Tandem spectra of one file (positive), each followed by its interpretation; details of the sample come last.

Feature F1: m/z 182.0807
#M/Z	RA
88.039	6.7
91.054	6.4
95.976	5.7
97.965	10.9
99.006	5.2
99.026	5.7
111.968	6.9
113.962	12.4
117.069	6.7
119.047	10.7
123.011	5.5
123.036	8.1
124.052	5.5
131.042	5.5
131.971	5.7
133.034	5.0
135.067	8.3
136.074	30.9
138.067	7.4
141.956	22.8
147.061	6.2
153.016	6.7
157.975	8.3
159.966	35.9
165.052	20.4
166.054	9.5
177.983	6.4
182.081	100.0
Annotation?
Ion formula C9H12NO3+; adduct and structure open. Elutes at 22 s.

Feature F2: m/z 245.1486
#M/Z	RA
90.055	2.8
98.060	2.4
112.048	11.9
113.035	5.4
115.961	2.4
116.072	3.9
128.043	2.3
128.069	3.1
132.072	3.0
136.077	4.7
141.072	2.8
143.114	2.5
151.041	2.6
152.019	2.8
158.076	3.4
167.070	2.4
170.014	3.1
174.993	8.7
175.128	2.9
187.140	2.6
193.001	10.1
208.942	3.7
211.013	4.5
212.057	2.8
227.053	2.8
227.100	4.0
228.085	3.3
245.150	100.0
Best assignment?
Low-mass fragments fit 113.035 C4H5N2O2+, 98.060 C5H8NO+, 90.055 C3H8NO2+. No formula scored well. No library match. Elutes at 22 s.

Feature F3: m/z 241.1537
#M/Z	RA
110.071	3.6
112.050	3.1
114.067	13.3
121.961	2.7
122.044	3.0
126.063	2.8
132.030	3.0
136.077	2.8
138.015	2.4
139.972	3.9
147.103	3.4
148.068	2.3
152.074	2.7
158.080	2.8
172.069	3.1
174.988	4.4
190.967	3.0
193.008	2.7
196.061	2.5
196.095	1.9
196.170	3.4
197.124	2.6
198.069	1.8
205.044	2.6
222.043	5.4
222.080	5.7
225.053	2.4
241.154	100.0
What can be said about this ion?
Neutral losses: C2H7N to 196.095. No formula scored well. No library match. Elutes at 23 s.

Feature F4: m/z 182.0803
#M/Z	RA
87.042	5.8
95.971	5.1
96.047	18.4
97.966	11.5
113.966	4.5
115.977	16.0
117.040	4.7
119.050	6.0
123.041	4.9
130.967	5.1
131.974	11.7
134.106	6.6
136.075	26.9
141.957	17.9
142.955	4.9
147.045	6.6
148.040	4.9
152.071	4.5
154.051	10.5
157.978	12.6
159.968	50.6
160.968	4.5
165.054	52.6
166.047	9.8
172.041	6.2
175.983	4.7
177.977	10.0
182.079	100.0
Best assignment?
Likely Tyrosine, NC(Cc1ccc(O)cc1)C(=O)O (C9H11NO3, [M+H]+). Elutes at 23 s.

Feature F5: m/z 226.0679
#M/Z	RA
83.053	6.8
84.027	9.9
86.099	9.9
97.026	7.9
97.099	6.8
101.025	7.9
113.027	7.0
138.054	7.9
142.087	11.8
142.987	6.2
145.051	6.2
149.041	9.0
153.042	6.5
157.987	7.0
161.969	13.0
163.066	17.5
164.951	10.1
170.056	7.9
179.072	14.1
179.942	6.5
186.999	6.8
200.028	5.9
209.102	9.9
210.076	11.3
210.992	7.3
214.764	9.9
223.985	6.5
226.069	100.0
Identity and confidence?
Ion formula C8H13NNaO5+; adduct and structure open. This ion alone may not settle the call. Elutes at 23 s.

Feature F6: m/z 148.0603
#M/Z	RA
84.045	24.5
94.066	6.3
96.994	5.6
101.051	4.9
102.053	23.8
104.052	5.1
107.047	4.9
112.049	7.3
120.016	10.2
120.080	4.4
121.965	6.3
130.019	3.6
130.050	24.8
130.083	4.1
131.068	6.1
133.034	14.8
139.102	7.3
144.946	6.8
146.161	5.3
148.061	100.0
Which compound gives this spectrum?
Likely formula C5H9NO4 ([M+H]+, ion C5H10NO4+). Elutes at 24 s.

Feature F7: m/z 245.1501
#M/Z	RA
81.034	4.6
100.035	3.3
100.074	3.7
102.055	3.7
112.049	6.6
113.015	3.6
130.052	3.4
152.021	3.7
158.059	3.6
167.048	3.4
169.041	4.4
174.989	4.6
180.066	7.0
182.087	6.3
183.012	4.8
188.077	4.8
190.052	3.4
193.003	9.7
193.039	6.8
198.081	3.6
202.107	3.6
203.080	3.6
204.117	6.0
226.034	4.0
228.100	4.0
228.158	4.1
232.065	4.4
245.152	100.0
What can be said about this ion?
Low-mass fragments fit 102.055 C4H8NO2+. No formula scored well. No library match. Elutes at 25 s.

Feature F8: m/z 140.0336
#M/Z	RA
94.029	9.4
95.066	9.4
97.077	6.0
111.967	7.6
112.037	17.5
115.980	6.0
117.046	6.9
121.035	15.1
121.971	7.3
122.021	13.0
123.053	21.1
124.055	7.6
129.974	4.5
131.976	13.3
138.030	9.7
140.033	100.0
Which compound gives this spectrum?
Ion formula probably C6H6NO3+. A better scan would help confirm this. Elutes at 26 s.

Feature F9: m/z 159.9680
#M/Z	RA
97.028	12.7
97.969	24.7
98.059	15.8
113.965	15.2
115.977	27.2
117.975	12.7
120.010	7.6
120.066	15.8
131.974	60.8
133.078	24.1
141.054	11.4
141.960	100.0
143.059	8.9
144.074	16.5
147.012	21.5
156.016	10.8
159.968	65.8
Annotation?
Neutral losses: CO to 131.974, CO2 to 115.977. No formula scored well. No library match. Elutes at 26 s.

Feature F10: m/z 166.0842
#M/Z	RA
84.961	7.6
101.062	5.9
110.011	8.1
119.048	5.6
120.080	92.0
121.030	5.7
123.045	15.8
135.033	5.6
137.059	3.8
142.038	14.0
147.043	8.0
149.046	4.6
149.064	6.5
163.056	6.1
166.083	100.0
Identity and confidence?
Low-mass fragments fit 120.080 C8H10N+. No formula scored well. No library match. Elutes at 26 s.

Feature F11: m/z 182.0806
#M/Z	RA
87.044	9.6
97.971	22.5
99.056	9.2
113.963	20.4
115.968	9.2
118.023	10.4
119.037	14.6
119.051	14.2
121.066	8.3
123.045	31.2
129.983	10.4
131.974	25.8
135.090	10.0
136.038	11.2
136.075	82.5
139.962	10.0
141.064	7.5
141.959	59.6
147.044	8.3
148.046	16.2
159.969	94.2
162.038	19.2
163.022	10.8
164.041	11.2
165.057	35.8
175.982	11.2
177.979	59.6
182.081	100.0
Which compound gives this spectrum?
Ion formula C9H12NO3+; adduct and structure open. A better scan would help confirm this. Much of the strong signal is not assigned to this ion. Elutes at 26 s.

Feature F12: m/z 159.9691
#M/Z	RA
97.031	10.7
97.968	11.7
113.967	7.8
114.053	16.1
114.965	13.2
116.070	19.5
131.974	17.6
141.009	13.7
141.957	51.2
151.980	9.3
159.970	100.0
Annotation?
Reads as inorganic or metal-containing ion. Estimated probability 0.65. Elutes at 27 s.

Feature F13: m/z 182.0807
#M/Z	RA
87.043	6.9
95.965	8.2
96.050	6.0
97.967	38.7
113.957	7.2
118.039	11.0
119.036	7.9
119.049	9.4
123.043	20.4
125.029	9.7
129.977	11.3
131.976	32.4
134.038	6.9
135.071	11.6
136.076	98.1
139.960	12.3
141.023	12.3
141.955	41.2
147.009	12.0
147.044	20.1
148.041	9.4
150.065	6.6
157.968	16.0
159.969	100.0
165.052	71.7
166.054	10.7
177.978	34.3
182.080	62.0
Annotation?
Ion formula C9H12NO3+; adduct and structure open. A better scan would help confirm this. Much of the strong signal is not assigned to this ion. Elutes at 28 s.

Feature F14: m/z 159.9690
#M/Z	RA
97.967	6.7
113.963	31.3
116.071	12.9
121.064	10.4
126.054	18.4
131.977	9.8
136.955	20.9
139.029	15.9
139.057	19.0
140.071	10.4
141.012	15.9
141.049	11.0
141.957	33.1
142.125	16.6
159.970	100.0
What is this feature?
Ion formula probably C4H2NO4S+. A better scan would help confirm this. Elutes at 28 s.

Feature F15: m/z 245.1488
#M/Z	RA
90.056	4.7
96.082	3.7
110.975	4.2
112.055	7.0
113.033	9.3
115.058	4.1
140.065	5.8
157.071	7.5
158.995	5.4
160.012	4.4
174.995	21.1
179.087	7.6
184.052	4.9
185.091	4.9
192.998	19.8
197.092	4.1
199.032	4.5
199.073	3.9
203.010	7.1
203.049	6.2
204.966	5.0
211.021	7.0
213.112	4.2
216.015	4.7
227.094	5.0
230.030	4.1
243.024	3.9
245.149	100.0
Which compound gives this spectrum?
No formula scored well. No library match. Elutes at 28 s.

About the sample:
Sample origin: Mus musculus
Acquired on: Bruker impact HD (Q-TOF)
Time: embryonic day 17.5
Material: feces
Title: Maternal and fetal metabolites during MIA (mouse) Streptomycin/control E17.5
